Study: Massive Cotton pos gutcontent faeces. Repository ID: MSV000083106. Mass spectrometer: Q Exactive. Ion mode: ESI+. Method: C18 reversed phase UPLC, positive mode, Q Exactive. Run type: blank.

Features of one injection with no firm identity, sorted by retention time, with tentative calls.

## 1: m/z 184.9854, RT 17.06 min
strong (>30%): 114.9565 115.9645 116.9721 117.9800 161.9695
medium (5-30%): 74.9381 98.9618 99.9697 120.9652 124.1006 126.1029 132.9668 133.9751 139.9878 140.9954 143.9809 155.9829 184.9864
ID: Likely inorganic or metal-containing ion. Confidence 0.80.

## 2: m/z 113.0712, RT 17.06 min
strong (>30%): 54.0345 [C3H4N+ loss of C2H5NO] 60.0451 [C2H6NO+ loss of C3H3N] 70.0658 [C4H8N+ loss of HNCO] 83.0610 [C4H7N2+ loss of CH2O] 95.0608 [C5H7N2+ loss of H2O] 96.0813 113.0712 [precursor]
medium (5-30%): 56.0501 [C3H6N+ loss of C2H3NO] 58.0658 [C3H8N+ loss of C2HNO] 68.0501 [C4H6N+ loss of CH3NO] 71.0610 [C3H7N2+ loss of C2H2O] 71.0691 72.0449 [C3H6NO+ loss of C2H3N] 72.0814 81.0453 [C4H5N2+ loss of CH4O] 81.0812 86.0606 [C4H8NO+ loss of HCN] 90.0013
ID: C5H9N2O+; most likely C5H8N2O as [M+H]+. No structure assigned. Confidence 0.75.
Structure candidates for C5H8N2O [M+H]+, most likely first: 0.13 3-(2-oxoethylamino)propanenitrile, N#CCCNCC=O; 0.09 2H-pyrimidin-1-ylmethanol, OCN1C=CC=NC1; 0.78 other

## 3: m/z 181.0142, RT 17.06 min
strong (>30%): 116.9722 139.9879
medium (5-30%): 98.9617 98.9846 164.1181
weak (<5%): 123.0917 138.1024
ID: Likely inorganic or metal-containing ion. A better scan would help confirm this. Confidence 0.78.

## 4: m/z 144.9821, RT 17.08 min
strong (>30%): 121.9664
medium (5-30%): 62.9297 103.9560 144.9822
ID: Likely inorganic or metal-containing ion. Confidence 0.80.

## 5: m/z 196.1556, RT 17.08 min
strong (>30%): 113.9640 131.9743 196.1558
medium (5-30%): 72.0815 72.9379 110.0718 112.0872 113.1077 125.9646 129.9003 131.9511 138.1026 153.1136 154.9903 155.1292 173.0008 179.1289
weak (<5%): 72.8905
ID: Ion formula probably C9H18N5+. Much of the strong signal is not assigned to this ion.

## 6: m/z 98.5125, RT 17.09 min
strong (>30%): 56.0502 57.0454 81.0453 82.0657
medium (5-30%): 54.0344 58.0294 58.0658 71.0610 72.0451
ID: Not annotated.

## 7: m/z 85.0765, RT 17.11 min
strong (>30%): 85.0766 [precursor]
medium (5-30%): 58.0293 58.0659 [C3H8N+ loss of HCN] 68.0501 [C4H6N+ loss of NH3]
weak (<5%): 83.0223
ID: C4H9N2+; most likely C4H8N2 as [M+H]+. No structure assigned. Confidence 0.84.

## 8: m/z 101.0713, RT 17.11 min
strong (>30%): 59.0610 [C2H7N2+ loss of C2H2O]
medium (5-30%): 56.0501 [C3H6N+ loss of CH3NO] 58.0294 [C2H4NO+ loss of C2H5N] 60.0450 [C2H6NO+ loss of C2H3N] 83.0609 [C4H7N2+ loss of H2O] 101.0713 [precursor]
ID: C4H9N2O+; most likely C4H8N2O as [M+H]+. No structure assigned. Class: Carboxylic acids and derivatives. Confidence 0.81.
Structure candidates for C4H8N2O [M+H]+, most likely first: 0.20 N-(1-aminoethylidene)acetamide, CC(=O)N=C(C)N; 0.05 N-(methyliminomethyl)acetamide, CN=CNC(C)=O; 0.75 other

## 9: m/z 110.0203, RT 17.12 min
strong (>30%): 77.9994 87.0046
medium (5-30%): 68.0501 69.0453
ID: Unassigned.

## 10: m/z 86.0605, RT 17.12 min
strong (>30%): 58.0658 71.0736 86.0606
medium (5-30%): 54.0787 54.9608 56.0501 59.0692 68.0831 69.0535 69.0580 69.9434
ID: C4H8NO+; most likely C4H7NO as [M+H]+. No structure assigned.

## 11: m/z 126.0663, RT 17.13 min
strong (>30%): 59.0611 [C2H7N2+ loss of C3HNO] 68.0501 [C4H6N+ loss of CH2N2O] 85.0766 109.0764
medium (5-30%): 56.0502 [C3H6N+ loss of C2H2N2O] 58.0658 [C3H8N+ loss of C2N2O] 70.0658 [C4H8N+ loss of CN2O] 81.0450 [C4H5N2+ loss of CH3NO] 82.0656 83.0610 [C4H7N2+ loss of HNCO] 84.0561 [C3H6N3+ loss of C2H2O] 84.0813 85.0402 [C3H5N2O+ loss of C2H3N] 86.0844 98.0717 [C4H8N3+ loss of CO] 99.0924 126.0664 [precursor]
weak (<5%): 83.0861
ID: C5H8N3O+; most likely C5H7N3O as [M+H]+. No structure assigned. Confidence 0.78.

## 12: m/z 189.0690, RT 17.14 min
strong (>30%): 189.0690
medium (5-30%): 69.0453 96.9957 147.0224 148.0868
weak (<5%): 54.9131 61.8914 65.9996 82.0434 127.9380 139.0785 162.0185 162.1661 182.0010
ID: Precursor loses C3H6 to 147.0224. Fragments with one fitting formula: 69.0453 C3H5N2+.

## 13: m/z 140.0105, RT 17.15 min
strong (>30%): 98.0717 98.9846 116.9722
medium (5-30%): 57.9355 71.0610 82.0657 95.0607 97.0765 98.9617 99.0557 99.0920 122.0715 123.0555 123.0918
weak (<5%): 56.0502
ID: Unknown.

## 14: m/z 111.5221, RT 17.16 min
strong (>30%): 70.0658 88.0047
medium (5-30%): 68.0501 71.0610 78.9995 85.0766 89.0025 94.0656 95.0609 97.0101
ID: No annotation.

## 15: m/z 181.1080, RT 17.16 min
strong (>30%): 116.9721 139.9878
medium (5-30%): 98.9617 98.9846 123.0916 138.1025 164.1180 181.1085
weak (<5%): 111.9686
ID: Composition C8H13N4O+; not identified further. This ion alone may not settle the call. Much of the strong signal is not assigned to this ion.

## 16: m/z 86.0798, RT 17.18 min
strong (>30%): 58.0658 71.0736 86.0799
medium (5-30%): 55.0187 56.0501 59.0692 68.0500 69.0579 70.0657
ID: Ion formula probably C4H9N2+. The selected precursor is its M+1 isotope peak.

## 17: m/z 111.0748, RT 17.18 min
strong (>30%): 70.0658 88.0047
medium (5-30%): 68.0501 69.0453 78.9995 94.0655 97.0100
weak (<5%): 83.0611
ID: No annotation.

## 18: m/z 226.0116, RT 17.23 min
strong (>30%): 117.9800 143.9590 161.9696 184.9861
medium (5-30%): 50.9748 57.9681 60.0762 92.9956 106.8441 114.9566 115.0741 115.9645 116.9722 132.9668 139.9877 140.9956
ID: Likely inorganic or metal-containing ion. Confidence 0.80.

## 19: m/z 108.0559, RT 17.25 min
strong (>30%): 108.0560 [precursor]
medium (5-30%): 81.0454 [C4H5N2+ loss of HCN]
weak (<5%): 67.0297 [C3H3N2+ loss of C2H3N]
ID: Ion formula probably C5H6N3+. Confidence 0.53.

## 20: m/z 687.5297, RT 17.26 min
strong (>30%): 129.0661 [C5H9N2O2+] 130.0501 [C5H8NO3+] 147.0764 [C5H11N2O3+]
medium (5-30%): 81.0704 [C6H9+] 83.0610 [C4H7N2+] 84.0449 [C4H6NO+] 95.0861 [C7H11+] 101.0713 [C4H9N2O+] 135.1168 [C10H15+] 261.2212 [C18H29O+] 390.2632 [C23H36NO4+] 407.2905 [C23H39N2O4+]
weak (<5%): 93.0704 [C7H9+] 102.0553 [C4H8NO2+]
ID: Tentatively CCCCCC=CCC=CCCCCCCCC(=O)OC(C)CCCC=CCC=CCCCCCCCC(=O)NC(CCC(N)=O)C(=O)O or a related isomer (C41H70N2O6, [M+H]+). Class: Carboxylic acids and derivatives. Confidence 0.52.
Structure candidates for C41H70N2O6 [M+H]+, most likely first: 0.42 CCCCCC=CCC=CCCCCCCCC(=O)OC(C)CCCC=CCC=CCCCCCCCC(=O)NC(CCC(N)=O)C(=O)O; 0.04 CCCCCC=CCC=CCCCCCCCC(=O)OC(C=CCC=CCCCCC)CCCCCCC(=O)NC(CCC(N)=O)C(=O)O (in silico); 0.54 other

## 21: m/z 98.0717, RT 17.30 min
strong (>30%): 57.0454 [C2H5N2+ loss of C2H3N] 98.0717 [precursor]
medium (5-30%): 56.0501 [C3H6N+ loss of CH2N2] 71.0610 [C3H7N2+ loss of HCN] 81.0453 [C4H5N2+ loss of NH3]
ID: Ion formula probably C4H8N3+. Confidence 0.90.

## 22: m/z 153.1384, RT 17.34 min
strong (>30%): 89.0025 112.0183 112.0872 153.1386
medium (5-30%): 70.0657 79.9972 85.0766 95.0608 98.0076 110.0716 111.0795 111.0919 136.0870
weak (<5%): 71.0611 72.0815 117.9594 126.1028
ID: Composition C9H17N2+; not identified further. This ion alone may not settle the call.

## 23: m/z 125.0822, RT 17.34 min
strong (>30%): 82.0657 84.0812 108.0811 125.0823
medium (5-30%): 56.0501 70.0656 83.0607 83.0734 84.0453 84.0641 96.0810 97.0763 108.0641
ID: C5H9N4+; most likely C5H8N4 as [M+H]+. No structure assigned.

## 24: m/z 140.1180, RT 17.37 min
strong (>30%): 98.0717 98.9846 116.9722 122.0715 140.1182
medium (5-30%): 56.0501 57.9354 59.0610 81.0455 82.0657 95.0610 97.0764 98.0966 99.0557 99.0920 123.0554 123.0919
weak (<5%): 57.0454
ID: Ion formula probably C7H14N3+.

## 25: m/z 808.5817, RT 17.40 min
strong (>30%): 86.0969 [C5H12N+] 146.9817 [C2H5NaO4P+] 625.5159 749.5087 [C41H75NaO8P+ loss of C3H9N] 808.5820 [precursor]
medium (5-30%): 81.0704 [C6H9+] 83.0860 [C6H11+] 95.0860 [C7H11+] 121.1013 [C9H13+] 135.1168 [C10H15+] 467.2521 603.5339
weak (<5%): 67.0548 [C5H7+] 69.0705 [C5H9+] 71.0736 109.1016 [C8H13+]
ID: C44H84NNaO8P+; most likely C44H84NO8P as [M+Na]+. No structure assigned. Class: Glycerophospholipids. Confidence 0.71.
